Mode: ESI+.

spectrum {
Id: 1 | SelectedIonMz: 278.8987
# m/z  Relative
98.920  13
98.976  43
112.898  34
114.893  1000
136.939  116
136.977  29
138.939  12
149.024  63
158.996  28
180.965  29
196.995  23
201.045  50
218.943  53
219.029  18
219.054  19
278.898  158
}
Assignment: Likely inorganic or metal-containing ion. Elutes at 25 s.

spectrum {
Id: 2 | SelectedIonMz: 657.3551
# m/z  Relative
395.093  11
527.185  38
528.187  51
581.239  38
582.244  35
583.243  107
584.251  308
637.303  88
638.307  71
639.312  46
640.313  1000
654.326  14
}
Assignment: Tentative formulas, best first: C37H54O8P+ (45% of fragment height). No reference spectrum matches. Elutes at 163 s.

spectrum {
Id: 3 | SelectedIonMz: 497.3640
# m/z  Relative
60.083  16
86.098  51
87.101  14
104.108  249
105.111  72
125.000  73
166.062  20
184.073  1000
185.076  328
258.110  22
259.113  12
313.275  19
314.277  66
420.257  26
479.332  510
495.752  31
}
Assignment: By mass alone: 104.108 C5H14NO+, 86.098 C5H12N+. No formula scored well. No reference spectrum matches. Elutes at 99 s.

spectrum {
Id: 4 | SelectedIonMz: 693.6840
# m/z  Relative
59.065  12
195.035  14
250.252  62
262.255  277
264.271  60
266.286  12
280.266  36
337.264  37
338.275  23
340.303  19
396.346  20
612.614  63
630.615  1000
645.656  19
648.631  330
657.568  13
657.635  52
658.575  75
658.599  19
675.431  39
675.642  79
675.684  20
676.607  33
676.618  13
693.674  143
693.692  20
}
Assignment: Likely inorganic or metal-containing ion. Elutes at 521 s.

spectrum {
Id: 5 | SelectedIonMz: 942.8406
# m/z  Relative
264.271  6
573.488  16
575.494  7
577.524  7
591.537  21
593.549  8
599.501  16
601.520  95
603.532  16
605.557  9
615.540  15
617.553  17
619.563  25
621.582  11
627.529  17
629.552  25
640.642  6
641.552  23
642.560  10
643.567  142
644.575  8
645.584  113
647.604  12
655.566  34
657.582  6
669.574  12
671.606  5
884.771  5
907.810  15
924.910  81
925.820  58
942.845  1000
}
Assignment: Ion C60H112NO6+, likely [M+NH4]+ of C60H108O6; structure open. Likely class: Glycerolipids. A better scan would help confirm this. Elutes at 652 s.
Peak assignments: 942.845 precursor | 925.820 C60H109O6+ (NH3 lost) | 907.810 C60H107O5+ (H2O + NH3 lost) | 657.582 C43H77O4+ | 655.566 C43H75O4+ | 645.584 C42H77O4+ | 643.567 C42H75O4+ | 641.552 C42H73O4+ | 640.642 C44H82NO+ | 629.552 C41H73O4+ | 621.582 C40H77O4+ | 619.563 C40H75O4+ | 617.553 C40H73O4+ | 615.540 C40H71O4+ | 603.532 C39H71O4+ | 601.520 C39H69O4+ | 599.501 C39H67O4+ | 593.549 C38H73O4+ | 591.537 C38H71O4+ | 577.524 C37H69O4+ | 573.488 C37H65O4+ | 264.271 C18H34N+

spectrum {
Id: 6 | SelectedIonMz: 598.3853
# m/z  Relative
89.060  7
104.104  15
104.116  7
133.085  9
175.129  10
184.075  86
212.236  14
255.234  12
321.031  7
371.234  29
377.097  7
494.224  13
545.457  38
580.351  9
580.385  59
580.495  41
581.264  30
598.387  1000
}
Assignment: Ion C32H57NO7P+, likely [M+H]+ of C32H56NO7P; structure open. Elutes at 128 s.

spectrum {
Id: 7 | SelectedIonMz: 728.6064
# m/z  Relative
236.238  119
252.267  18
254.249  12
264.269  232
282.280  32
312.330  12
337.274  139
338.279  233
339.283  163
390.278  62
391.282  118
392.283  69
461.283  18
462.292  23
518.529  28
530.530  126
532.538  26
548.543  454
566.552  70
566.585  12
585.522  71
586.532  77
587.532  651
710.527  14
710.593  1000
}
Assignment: Best ion formula, uncertain: C42H82NO8+. Elutes at 413 s.
Peak assignments: 710.593 C42H80NO7+ (H2O lost) | 585.522 C39H69O3+ (C3H13NO5 lost) | 566.552 C36H72NO3+ (C6H10O5 lost) | 548.543 C36H70NO2+ (C6H12O6 lost) | 530.530 C36H68NO+ (C6H14O7 lost) | 392.283 C23H38NO4+ | 337.274 C21H37O3+ | 264.269 C18H34N+ | 236.238 C16H30N+

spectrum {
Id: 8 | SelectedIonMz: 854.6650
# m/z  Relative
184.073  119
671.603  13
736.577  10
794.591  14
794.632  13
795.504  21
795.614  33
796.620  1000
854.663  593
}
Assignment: Best ion formula, uncertain: C49H93NO8P+. Elutes at 459 s.
Peak assignments: 854.663 precursor | 796.620 C46H87NO7P+ (C3H6O lost) | 184.073 C5H15NO4P+

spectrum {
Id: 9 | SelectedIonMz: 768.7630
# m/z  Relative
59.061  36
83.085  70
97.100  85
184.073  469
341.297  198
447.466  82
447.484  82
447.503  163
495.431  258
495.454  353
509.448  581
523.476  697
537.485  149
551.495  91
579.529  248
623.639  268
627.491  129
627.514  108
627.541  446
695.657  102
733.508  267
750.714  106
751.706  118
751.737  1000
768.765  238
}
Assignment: Precursor loses NH3 to 751.737. By mass alone: 97.100 C7H13+, 83.085 C6H11+. No formula scored well. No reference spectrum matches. Elutes at 685 s.

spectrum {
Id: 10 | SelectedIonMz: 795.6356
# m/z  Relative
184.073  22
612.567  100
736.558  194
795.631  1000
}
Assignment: Ion formula C44H89N2NaO6P+; adduct and structure open. Elutes at 459 s.

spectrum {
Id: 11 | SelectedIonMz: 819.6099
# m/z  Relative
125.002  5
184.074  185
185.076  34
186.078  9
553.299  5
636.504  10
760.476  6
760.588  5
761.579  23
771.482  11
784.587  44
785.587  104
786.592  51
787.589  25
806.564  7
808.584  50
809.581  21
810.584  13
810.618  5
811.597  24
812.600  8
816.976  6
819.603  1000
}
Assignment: Best ion formula, uncertain: C48H85NO7P+. The selected precursor is its M+1 isotope peak. Elutes at 394 s.

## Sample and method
Organism: Homo sapiens
Sample metadata: material: serum; method: positive mode; clinical group: no significant arthralgia, stayed on therapy; time: baseline; treatment: before aromatase inhibitor therapy
Project: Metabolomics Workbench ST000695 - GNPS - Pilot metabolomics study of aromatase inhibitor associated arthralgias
